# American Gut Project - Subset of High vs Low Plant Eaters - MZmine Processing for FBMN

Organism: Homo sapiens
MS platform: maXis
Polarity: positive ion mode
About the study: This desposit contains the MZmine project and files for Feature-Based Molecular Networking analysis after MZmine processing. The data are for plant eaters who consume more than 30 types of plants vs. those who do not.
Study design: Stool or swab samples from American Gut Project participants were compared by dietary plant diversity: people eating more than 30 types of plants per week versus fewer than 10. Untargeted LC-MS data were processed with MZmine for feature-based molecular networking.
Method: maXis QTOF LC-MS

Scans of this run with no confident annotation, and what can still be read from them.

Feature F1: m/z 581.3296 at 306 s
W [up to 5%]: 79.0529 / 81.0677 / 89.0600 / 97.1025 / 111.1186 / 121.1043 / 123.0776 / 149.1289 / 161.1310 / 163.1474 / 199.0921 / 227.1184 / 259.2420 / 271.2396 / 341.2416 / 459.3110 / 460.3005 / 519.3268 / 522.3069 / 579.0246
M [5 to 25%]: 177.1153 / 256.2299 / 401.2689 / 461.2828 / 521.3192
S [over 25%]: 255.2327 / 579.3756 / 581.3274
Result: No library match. No formula scored well. Low-mass fragments fit 163.1474 C12H19+, 161.1310 C12H17+, 89.0600 C4H9O2+.

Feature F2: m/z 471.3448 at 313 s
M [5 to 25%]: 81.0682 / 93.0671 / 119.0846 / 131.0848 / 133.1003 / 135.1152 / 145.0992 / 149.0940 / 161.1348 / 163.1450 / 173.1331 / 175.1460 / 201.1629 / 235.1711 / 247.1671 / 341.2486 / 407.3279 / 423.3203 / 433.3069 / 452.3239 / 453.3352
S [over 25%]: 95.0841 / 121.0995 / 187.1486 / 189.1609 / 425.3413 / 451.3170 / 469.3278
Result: Likely formula C30H46O4 ([M+H]+, ion C30H47O4+).
Peaks:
81.0682 C6H9+
95.0841 C7H11+
119.0846 C9H11+
121.0995 C9H13+
131.0848 C10H11+
133.1003 C10H13+
135.1152 C10H15+
145.0992 C11H13+
149.0940 C10H13O+
175.1460 C13H19+
189.1609 C14H21+
201.1629 C15H21+
247.1671 C16H23O2+
407.3279 C29H43O+ (CH2O2 + H2O lost)
423.3203 C29H43O2+ (CH4O2 lost)
425.3413 C29H45O2+ (CH2O2 lost)
453.3352 C30H45O3+ (H2O lost)
Structure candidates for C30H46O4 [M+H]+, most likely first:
20% enoxolone, CC1(C(=O)O)CCC2(C)CCC3(C)C(=CC(=O)C4C5(C)CCC(O)C(C)(C)C5CCC43C)C2C1
6% Lantic acid, CC1CCC2(C(=O)O)CCC3(C)C(=CCC4C56CCC(O)(OC5)C(C)(C)C6CCC43C)C2C1C
6% CC1CCC2(C(=O)O)CCC3(C)C(=CCC4C5(C)CC(O)C(O)C(C)(C)C5=CCC43C)C2C1C
4% Lantanolic acid, CC1(C)CCC2(C(=O)O)CCC3(C)C(=CCC4C56CCC(O)(OC5)C(C)(C)C6CCC43C)C2C1
3% Gypsogenin, CC1(C)CCC2(C(=O)O)CCC3(C)C(=CCC4C5(C)CCC(O)C(C)(C=O)C5CCC43C)C2C1
61% not listed

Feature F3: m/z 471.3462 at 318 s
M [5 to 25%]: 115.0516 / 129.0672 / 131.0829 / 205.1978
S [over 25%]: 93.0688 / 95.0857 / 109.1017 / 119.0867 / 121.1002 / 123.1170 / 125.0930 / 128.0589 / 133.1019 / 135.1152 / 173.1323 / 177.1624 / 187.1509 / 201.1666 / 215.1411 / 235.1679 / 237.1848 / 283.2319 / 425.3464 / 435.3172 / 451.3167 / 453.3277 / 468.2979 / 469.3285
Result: Ion formula C30H47O4+; adduct and structure open.

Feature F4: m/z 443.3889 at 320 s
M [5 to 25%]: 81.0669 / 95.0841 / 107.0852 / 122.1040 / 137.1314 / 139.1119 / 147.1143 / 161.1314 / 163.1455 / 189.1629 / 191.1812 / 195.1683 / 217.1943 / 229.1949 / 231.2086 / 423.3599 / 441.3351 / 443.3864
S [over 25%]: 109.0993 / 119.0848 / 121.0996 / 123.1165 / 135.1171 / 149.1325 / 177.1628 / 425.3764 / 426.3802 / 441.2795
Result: Likely formula C30H50O2 ([M+H]+, ion C30H51O2+).
Peaks:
95.0841 C7H11+
107.0852 C8H11+
109.0993 C8H13+
119.0848 C9H11+
121.0996 C9H13+
123.1165 C9H15+
135.1171 C10H15+
137.1314 C10H17+
139.1119 C9H15O+
149.1325 C11H17+
161.1314 C12H17+
163.1455 C12H19+
177.1628 C13H21+
189.1629 C14H21+
217.1943 C16H25+
229.1949 C17H25+
231.2086 C17H27+
425.3764 C30H49O+ (H2O lost)
443.3864 C30H51O2+ precursor
Structure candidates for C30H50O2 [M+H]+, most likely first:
20% Betulin, C=C(C)C1CCC2(CO)CCC3(C)C(CCC4C5(C)CCC(O)C(C)(C)C5CCC43C)C12
7% 29-Hydroxyfriedelan-3-one, CC1C(=O)CCC2C1(C)CCC1C2(C)CCC2(C)C3CC(C)(CO)CCC3(C)CCC12C
4% Bryonolol, CC1(CO)CCC2(C)CCC3(C)C4=C(CCC3(C)C2C1)C1(C)CCC(O)C(C)(C)C1CC4
3% Allobetulin, CC1(C)CCC23CCC4(C)C(CCC5C6(C)CCC(O)C(C)(C)C6CCC54C)C2C1OC3
66% not listed

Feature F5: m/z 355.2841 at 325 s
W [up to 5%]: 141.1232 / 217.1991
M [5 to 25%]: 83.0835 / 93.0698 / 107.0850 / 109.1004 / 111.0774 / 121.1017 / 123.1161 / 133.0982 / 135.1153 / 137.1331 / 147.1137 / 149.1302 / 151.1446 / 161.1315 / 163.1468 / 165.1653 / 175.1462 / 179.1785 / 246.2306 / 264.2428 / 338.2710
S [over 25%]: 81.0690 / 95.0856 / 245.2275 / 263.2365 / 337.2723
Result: Likely formula C21H38O4 ([M+H]+, ion C21H39O4+).
Peaks:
81.0690 C6H9+
83.0835 C6H11+
93.0698 C7H9+
95.0856 C7H11+
107.0850 C8H11+
109.1004 C8H13+
123.1161 C9H15+
135.1153 C10H15+
149.1302 C11H17+
161.1315 C12H17+
163.1468 C12H19+
175.1462 C13H19+
179.1785 C13H23+
263.2365 C18H31O+ (C3H8O3 lost)
337.2723 C21H37O3+ (H2O lost)

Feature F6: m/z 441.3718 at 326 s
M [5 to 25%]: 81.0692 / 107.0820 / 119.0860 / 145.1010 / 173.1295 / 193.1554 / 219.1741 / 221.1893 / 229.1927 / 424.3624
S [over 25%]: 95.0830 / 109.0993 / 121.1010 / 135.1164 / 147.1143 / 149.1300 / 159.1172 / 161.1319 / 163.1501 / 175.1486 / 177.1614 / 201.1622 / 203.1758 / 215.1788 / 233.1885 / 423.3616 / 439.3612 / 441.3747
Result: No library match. No formula scored well. Losses from the precursor: H2O to 423.3616. Low-mass fragments fit 161.1319 C12H17+, 145.1010 C11H13+, 135.1164 C10H15+, 121.1010 C9H13+, 81.0692 C6H9+.

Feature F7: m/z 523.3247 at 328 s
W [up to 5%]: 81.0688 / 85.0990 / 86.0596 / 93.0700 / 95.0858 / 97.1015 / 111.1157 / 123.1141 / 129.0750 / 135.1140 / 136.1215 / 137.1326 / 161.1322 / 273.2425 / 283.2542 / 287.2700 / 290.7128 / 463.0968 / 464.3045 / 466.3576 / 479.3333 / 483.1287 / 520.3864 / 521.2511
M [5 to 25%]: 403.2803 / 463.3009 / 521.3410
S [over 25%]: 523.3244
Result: Ion formula probably C27H48NaO8+.
Peaks:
81.0688 C6H9+
93.0700 C7H9+
95.0858 C7H11+
97.1015 C7H13+
111.1157 C8H15+
137.1326 C10H17+
161.1322 C12H17+
273.2425 C16H33O3+
479.3333 C26H48NaO6+ (CO2 lost)
523.3244 C27H48NaO8+ precursor
Structure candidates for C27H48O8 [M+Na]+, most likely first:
43% 2,3-diacetyloxypropyl 12-acetyloxyoctadecanoate, CCCCCCC(CCCCCCCCCCC(=O)OCC(COC(C)=O)OC(C)=O)OC(C)=O
57% not listed

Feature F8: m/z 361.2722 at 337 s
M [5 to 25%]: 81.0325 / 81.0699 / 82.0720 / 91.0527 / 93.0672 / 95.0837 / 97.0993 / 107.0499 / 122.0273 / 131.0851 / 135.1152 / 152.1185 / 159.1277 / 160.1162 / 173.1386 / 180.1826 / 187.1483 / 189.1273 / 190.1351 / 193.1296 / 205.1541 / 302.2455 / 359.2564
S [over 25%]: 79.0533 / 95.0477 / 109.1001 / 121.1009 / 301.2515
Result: Ion formula probably C23H37O3+.
Peaks:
79.0533 C6H7+
81.0325 C5H5O+
81.0699 C6H9+
91.0527 C7H7+
95.0477 C6H7O+
95.0837 C7H11+
97.0993 C7H13+
109.1001 C8H13+
121.1009 C9H13+
131.0851 C10H11+
135.1152 C10H15+
187.1483 C14H19+
189.1273 C13H17O+
301.2515 C21H33O+ (C2H4O2 lost)

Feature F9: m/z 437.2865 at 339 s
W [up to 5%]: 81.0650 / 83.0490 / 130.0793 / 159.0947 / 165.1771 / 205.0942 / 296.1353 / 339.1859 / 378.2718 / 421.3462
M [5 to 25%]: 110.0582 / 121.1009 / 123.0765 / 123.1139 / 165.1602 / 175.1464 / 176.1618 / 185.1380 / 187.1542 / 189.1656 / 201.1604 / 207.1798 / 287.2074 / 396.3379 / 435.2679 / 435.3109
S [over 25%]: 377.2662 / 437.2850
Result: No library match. No formula scored well. Losses from the precursor: C2H4O2 to 377.2662. Low-mass fragments fit 121.1009 C9H13+.

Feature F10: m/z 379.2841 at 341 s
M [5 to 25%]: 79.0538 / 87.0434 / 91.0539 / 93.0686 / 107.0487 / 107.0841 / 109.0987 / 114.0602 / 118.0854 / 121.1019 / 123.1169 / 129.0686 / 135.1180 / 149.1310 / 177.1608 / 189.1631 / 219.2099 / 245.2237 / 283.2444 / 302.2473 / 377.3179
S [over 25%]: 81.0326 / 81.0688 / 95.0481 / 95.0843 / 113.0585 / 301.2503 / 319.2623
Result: Likely formula C23H38O4 ([M+H]+, ion C23H39O4+).
Peaks:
79.0538 C6H7+
81.0326 C5H5O+
81.0688 C6H9+
87.0434 C4H7O2+
91.0539 C7H7+
93.0686 C7H9+
95.0481 C6H7O+
95.0843 C7H11+
107.0487 C7H7O+
107.0841 C8H11+
113.0585 C6H9O2+
123.1169 C9H15+
129.0686 C10H9+
149.1310 C11H17+
189.1631 C14H21+
219.2099 C16H27+
245.2237 C18H29+
301.2503 C21H33O+ (C2H6O3 lost)
319.2623 C21H35O2+ (C2H4O2 lost)
Structure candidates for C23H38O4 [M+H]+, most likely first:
51% Persenone A, CCCCCC=CCC=CCCCCCC=CC(=O)CC(O)COC(C)=O
49% not listed

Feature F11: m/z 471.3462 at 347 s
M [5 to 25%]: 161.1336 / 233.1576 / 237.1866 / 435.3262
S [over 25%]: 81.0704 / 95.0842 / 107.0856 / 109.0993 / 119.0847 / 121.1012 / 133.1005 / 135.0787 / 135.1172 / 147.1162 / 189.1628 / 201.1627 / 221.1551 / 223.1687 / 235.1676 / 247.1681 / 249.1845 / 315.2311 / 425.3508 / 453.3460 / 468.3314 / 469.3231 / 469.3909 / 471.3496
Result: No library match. No formula scored well. Low-mass fragments fit 147.1162 C11H15+, 135.1172 C10H15+, 133.1005 C10H13+, 121.1012 C9H13+, 119.0847 C9H11+, 107.0856 C8H11+, 81.0704 C6H9+.

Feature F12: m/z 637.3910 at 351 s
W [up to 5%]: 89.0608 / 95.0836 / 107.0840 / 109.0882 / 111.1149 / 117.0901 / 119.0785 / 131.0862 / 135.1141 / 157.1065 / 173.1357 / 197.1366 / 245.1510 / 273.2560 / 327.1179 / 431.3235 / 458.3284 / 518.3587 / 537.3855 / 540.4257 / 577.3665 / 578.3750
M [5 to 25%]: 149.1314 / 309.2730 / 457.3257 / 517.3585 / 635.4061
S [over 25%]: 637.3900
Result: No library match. No formula scored well. Losses from the precursor: C2H4O2 to 577.3665, C6H12O6 to 457.3257. Low-mass fragments fit 149.1314 C11H17+, 111.1149 C8H15+.

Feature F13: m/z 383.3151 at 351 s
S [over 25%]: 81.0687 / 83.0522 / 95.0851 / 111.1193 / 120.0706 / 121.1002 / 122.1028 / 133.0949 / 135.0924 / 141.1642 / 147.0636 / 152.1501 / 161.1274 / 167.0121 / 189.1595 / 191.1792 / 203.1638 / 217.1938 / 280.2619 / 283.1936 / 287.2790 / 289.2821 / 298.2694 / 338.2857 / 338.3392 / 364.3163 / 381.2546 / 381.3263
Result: Ion formula C23H43O4+; adduct and structure open. A better scan would help confirm this. Much of the strong signal is not assigned to this ion.

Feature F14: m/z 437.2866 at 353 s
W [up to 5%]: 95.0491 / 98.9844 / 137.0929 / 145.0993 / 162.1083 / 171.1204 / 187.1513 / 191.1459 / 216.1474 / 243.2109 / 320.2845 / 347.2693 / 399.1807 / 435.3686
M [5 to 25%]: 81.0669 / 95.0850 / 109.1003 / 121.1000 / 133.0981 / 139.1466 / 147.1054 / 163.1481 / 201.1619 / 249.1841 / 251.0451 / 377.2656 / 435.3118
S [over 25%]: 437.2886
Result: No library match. No formula scored well. Losses from the precursor: C2H4O2 to 377.2656. Low-mass fragments fit 163.1481 C12H19+, 139.1466 C10H19+, 109.1003 C8H13+, 95.0850 C7H11+.

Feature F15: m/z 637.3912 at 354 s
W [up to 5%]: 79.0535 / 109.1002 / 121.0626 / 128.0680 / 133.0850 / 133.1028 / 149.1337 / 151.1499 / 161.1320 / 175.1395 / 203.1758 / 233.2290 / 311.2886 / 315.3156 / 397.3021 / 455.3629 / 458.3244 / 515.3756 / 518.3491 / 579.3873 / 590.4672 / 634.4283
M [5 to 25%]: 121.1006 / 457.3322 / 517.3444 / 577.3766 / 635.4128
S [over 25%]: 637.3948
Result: Ion formula probably C35H57O10+.
